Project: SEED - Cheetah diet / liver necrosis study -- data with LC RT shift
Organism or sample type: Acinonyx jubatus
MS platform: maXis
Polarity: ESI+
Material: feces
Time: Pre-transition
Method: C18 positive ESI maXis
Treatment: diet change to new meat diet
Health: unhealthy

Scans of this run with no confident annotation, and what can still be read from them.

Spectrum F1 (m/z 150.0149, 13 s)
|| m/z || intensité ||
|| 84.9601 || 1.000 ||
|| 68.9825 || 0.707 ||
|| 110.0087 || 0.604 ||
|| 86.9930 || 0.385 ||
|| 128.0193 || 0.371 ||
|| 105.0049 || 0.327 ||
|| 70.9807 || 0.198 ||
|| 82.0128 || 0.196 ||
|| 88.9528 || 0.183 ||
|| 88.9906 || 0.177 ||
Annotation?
Probably not a sample metabolite as such: magnesium adduct ion, MgC4H7O3Na+.

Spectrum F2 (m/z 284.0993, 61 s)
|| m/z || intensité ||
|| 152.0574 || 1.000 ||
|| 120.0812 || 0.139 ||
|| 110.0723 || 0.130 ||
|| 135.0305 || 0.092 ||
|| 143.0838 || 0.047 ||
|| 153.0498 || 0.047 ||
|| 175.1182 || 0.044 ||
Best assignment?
Likely formula C10H13N5O5 ([M+H]+, ion C10H14N5O5+).
Peaks: m/z 110.0723 C5H8N3+; m/z 120.0812 C8H10N+; m/z 135.0305 C5H3N4O+; m/z 152.0574 C5H6N5O+
Chance of each structure for C10H13N5O5 [M+H]+: Crotonoside, Nc1nc(O)nc2c1ncn2C1OC(CO)C(O)C1O 22%; none of these 78%

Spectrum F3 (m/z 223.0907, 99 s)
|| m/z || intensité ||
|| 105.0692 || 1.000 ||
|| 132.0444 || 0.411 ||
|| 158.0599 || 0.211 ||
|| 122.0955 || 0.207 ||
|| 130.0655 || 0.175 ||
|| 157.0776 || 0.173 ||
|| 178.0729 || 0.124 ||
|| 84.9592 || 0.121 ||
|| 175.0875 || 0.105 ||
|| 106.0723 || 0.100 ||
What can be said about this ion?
Neutral losses: CH4S to 175.0875. Small ions: 130.0655 C9H8N+. Commonly read as 130.0655 (indole methylene), though other structures fit. No confident formula. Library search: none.

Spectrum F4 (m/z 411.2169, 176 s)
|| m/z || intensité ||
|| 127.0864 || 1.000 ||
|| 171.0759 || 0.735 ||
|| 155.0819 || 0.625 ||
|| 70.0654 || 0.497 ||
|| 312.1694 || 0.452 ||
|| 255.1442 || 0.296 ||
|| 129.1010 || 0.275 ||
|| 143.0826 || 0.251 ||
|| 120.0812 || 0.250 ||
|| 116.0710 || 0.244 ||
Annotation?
Small ions: 155.0819 C7H11N2O2+, 127.0864 C6H11N2O+, 120.0812 C8H10N+, 116.0710 C5H10NO2+, 70.0654 C4H8N+. Commonly read as 120.0812 (phenylalanine immonium), 70.0654 (proline immonium), though other structures fit. No confident formula. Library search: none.
